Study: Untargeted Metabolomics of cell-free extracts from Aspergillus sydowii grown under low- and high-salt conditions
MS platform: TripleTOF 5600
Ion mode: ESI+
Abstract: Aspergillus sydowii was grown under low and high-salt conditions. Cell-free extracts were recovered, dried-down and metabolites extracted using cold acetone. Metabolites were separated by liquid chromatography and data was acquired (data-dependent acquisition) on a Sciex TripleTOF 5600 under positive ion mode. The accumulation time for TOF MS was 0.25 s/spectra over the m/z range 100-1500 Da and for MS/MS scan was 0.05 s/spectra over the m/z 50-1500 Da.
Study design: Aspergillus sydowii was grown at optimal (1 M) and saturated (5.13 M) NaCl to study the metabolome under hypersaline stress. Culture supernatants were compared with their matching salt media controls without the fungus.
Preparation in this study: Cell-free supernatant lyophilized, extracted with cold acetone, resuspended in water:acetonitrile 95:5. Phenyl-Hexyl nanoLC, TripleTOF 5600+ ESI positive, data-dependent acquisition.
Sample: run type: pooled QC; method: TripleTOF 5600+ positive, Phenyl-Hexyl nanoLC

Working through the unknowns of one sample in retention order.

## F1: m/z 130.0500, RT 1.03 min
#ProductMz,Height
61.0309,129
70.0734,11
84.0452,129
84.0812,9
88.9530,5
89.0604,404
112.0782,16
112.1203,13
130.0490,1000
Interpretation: C5H8NO3+; most likely C5H7NO3 as [M+H]+. No structure assigned.

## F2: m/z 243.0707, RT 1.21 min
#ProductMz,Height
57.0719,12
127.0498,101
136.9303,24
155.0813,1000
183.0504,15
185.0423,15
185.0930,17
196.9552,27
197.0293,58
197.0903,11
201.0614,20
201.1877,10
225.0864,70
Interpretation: Fragments with one fitting formula: 127.0498 C5H7N2O2+. Formula candidates: C8H11N4O5+ 0.12. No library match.

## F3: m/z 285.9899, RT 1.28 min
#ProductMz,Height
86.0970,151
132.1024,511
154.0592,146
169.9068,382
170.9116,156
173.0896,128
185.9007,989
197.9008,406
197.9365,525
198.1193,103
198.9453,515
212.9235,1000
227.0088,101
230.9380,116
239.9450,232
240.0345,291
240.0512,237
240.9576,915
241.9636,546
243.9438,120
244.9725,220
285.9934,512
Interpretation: Likely inorganic or metal-containing ion.

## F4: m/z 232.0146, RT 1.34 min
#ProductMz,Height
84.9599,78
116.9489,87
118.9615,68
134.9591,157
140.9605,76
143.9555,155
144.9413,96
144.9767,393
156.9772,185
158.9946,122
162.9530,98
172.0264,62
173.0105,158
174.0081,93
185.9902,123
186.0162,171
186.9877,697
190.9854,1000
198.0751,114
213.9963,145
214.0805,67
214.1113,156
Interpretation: Likely inorganic or metal-containing ion.

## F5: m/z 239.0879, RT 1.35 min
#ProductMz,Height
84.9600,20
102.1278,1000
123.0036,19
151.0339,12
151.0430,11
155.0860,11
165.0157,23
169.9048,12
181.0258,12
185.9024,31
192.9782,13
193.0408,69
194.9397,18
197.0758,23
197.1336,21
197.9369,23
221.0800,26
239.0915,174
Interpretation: Formula candidates: C8H19N2O2S2+ 0.34. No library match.

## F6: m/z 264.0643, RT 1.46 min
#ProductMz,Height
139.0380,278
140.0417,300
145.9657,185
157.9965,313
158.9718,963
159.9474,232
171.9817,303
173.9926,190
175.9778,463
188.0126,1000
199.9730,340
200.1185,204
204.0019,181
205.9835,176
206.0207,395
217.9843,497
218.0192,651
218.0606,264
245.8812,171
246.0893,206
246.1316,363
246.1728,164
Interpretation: Precursor loses CH2O2 to 218.0606. Formula: undetermined. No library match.

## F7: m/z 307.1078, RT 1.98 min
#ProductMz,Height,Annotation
145.0461,132,
152.0587,90,
153.0577,53,
155.0836,117,
173.0118,1000,
173.0559,49,
191.0257,88,
203.0808,58,C11H11N2O2+
214.9091,57,
215.0258,73,
218.9322,89,
219.0239,94,
219.0494,134,
237.0607,101,
243.0397,44,
248.9659,84,
261.0167,86,
261.0700,143,
265.0971,248,C16H13N2O2+ (loss of C2H2O)
288.9680,111,
289.0869,57,
289.1231,93,
Interpretation: Tentative composition C18H15N2O3+.

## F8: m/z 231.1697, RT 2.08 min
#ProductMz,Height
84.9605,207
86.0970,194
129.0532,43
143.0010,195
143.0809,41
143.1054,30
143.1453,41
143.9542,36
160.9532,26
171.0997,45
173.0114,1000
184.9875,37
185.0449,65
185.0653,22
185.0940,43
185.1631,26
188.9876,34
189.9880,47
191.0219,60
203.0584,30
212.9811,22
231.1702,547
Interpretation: Tentative composition C11H23N2O3+. This spectrum alone may not be enough to confirm it. Some main peaks are unassigned, so the spectrum may be mixed.

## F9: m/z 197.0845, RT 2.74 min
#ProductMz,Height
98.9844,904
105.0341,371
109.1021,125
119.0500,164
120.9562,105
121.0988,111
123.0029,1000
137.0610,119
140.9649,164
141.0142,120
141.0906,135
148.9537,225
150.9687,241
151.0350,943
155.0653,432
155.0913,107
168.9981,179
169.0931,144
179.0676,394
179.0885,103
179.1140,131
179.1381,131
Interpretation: Fragments with one fitting formula: 109.1021 C8H13+. Formula: undetermined. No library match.

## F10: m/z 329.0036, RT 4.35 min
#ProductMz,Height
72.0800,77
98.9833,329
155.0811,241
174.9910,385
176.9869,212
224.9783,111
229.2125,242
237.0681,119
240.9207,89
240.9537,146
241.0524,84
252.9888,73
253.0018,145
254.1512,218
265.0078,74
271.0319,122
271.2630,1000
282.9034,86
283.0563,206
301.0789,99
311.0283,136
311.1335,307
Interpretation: Fragments with one fitting formula: 72.0800 C4H10N+. Formula: undetermined. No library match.

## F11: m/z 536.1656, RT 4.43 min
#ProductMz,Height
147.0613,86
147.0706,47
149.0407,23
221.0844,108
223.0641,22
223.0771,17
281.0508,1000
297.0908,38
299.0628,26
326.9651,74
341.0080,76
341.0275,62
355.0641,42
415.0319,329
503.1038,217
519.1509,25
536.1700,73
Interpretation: Likely siloxane background ion.

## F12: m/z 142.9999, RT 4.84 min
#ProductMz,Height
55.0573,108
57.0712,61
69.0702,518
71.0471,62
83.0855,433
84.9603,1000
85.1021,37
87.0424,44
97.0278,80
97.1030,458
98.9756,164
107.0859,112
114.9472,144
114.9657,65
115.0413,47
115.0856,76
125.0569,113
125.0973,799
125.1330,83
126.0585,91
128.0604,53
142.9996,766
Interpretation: Formula: undetermined. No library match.

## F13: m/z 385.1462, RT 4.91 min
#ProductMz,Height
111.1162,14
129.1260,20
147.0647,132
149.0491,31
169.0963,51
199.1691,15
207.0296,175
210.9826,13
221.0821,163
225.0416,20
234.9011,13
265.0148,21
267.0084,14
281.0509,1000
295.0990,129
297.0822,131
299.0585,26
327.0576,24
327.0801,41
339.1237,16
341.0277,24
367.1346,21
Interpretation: Likely siloxane background ion.

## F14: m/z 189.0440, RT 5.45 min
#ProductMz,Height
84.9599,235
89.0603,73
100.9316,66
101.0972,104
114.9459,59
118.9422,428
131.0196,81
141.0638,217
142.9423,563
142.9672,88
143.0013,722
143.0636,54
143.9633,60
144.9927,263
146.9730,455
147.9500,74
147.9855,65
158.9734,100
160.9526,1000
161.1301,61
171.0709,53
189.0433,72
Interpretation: Likely metal adduct ion.

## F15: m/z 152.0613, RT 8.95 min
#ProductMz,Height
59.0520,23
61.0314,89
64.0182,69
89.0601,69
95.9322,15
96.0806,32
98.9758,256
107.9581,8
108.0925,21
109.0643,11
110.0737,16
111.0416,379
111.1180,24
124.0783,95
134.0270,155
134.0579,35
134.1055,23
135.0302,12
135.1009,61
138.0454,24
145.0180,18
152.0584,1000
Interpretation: Fragments with one fitting formula: 89.0601 C4H9O2+. Formula: undetermined. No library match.

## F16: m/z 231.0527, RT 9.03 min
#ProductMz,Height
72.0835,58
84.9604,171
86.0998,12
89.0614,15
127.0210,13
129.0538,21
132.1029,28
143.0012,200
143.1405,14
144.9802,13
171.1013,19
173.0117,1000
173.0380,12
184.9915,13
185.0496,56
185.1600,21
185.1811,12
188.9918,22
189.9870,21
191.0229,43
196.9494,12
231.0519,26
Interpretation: Formula candidates: C6H15O7S+ 0.17. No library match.

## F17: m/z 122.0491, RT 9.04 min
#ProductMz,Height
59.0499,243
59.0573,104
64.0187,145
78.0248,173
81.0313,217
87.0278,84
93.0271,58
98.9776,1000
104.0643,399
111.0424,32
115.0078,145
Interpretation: Fragments with one fitting formula: 64.0187 C4H2N+, 59.0499 C3H7O+. Formula: undetermined. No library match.

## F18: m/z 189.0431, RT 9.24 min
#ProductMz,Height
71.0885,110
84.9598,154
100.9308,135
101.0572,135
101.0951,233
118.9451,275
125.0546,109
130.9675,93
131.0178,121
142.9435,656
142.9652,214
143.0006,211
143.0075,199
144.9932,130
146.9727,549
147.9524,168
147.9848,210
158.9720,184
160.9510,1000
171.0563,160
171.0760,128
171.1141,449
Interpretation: Likely metal adduct ion.

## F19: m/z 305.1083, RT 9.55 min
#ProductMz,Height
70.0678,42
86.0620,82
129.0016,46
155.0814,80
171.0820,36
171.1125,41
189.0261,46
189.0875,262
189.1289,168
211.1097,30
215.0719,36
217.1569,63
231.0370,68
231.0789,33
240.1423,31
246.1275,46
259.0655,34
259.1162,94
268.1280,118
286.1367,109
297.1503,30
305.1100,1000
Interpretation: Precursor loses C2H6O to 259.0655. Formula: undetermined. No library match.

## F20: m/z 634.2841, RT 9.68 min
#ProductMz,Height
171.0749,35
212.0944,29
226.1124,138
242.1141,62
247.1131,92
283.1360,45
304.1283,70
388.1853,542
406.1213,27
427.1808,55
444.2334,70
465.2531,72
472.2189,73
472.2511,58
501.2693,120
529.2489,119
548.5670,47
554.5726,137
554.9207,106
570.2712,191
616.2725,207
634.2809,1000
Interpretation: Precursor loses H2O to 616.2725, CH2O2 + H2O to 570.2712. Formula: undetermined. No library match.

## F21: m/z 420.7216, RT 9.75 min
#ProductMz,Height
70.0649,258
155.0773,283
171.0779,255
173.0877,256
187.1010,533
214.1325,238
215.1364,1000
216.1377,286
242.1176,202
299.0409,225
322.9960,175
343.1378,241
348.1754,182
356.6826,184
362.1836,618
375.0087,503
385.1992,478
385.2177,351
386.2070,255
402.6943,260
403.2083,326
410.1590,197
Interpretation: Fragments with one fitting formula: 70.0649 C4H8N+. Formula: undetermined. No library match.

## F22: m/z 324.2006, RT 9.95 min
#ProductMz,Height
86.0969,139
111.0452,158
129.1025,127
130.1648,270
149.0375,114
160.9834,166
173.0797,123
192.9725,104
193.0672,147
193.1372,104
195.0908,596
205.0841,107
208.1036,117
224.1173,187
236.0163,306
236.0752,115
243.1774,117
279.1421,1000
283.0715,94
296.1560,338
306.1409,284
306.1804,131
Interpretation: Precursor loses C2H7N to 279.1421. Fragments with one fitting formula: 111.0452 C6H7O2+, 86.0969 C5H12N+. Formula: undetermined. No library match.
